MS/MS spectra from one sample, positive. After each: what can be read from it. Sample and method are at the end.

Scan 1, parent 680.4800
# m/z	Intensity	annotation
254.0975	4	C19H12N+
327.0781	8
383.1407	8	C22H24O4P+
384.1457	4
439.2019	51	C26H32O4P+
440.2054	11
495.2656	60	C30H40O4P+ (loss of C12H27N)
496.2710	29
497.2720	11
551.3257	23	C34H48O4P+ (loss of C8H19N)
552.3299	13
553.3333	4
607.3945	17	C38H56O4P+ (loss of C4H11N)
608.3981	5
663.4534	100	C42H64O4P+ (loss of NH3)
663.5364	7
664.4578	54	C42H65O4P+•
665.4564	14
Annotation?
[M+NH4]+ of C42H63O4P, probably Tris(2,4-di-tert-butylphenyl)phosphate, CC(C)(C)c1ccc(OP(=O)(Oc2ccc(C(C)(C)C)cc2C(C)(C)C)Oc2ccc(C(C)(C)C)cc2C(C)(C)C)c(C(C)(C)C)c1. Likely class: Organic phosphoric acids and derivatives. RT 674 s.
Candidates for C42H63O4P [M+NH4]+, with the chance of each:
  Tris(2,4-di-tert-butylphenyl)phosphate, CC(C)(C)c1ccc(OP(=O)(Oc2ccc(C(C)(C)C)cc2C(C)(C)C)Oc2ccc(C(C)(C)C)cc2C(C)(C)C)c(C(C)(C)C)c1 0.84
  something else 0.16

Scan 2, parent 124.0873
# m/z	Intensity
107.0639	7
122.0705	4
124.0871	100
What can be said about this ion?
The ion is C6H10N3+. A better scan would help confirm this. RT 687 s.

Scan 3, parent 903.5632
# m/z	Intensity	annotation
459.2170	8
460.2255	11
473.2373	10	C24H33N4O6+
487.2473	6
493.2594	6
515.2434	30
516.2484	28	C30H34N3O5+
519.2341	5	C31H35O7+
520.2498	6	C34H34NO4+
543.2326	8
547.2739	13	C36H37NO4+•
548.2761	10
575.2665	71	C35H35N4O4+
576.2676	31
577.2739	10
660.2890	6
661.3013	100	C39H41N4O6+
662.3041	53
663.3087	12
871.5391	9	C54H71N4O6+ (loss of CH4O)
886.5541	5
903.5635	89	C55H75N4O7+ (precursor)
Identity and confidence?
Tentatively C=Cc1c(C)c2cc3nc(c4c5nc(cc6[nH]c(cc1[nH]2)c(C)c6CC)C(C)=C5C(=O)OC4(O)C(=O)OC)C(CCC(=O)OCC=C(C)CCCC(C)CCCC(C)CCCC(C)C)C3C or a related isomer (C55H74N4O7, [M+H]+). A better scan would help confirm this. RT 687 s.
Candidates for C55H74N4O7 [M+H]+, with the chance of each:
  C=Cc1c(C)c2cc3nc(c4c5nc(cc6[nH]c(cc1[nH]2)c(C)c6CC)C(C)=C5C(=O)OC4(O)C(=O)OC)C(CCC(=O)OCC=C(C)CCCC(C)CCCC(C)CCCC(C)C)C3C 0.57
  something else 0.43

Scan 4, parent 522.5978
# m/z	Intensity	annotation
270.3172	4	C18H40N+
520.4711	3
522.5968	100	C36H76N+ (precursor)
Best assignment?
The ion is C36H76N+. A better scan would help confirm this. RT 710 s.

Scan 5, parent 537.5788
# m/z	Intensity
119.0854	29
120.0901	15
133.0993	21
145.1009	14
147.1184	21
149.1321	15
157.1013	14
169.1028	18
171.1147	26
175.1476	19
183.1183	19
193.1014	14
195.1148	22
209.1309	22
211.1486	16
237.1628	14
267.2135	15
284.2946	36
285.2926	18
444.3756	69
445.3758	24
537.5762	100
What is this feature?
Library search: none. Formula: undetermined. Small ions: 157.1013 C12H13+, 149.1321 C11H17+, 145.1009 C11H13+, 119.0854 C9H11+. RT 727 s.

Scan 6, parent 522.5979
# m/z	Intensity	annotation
162.9917	1
270.3158	11	C18H40N+
522.5968	100	C36H76N+ (precursor)
Identity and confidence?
The ion is C36H76N+. A better scan would help confirm this. RT 741 s.

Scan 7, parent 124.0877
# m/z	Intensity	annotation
107.0607	9	C6H7N2+ (loss of NH3)
108.0692	5	C6H8N2+•
122.0982	5
124.0880	100	C6H10N3+ (precursor)
Annotation?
Ion C6H10N3+, likely [M+H]+ of C6H9N3; structure open. RT 749 s.
Candidates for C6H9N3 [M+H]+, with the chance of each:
  benzene-1,3,5-triamine, Nc1cc(N)cc(N)c1 0.30
  benzene-1,2,4-triamine, Nc1ccc(N)c(N)c1 0.20
  1,2,3,4-tetrahydrocyclopenta[c]pyrazol-4-amine, NC1C=CC2=C1CNN2 0.06
  something else 0.44

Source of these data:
Instrument: maXis
This injection: run type: blank
Title: Cyanobacteria Plate 32 33 34
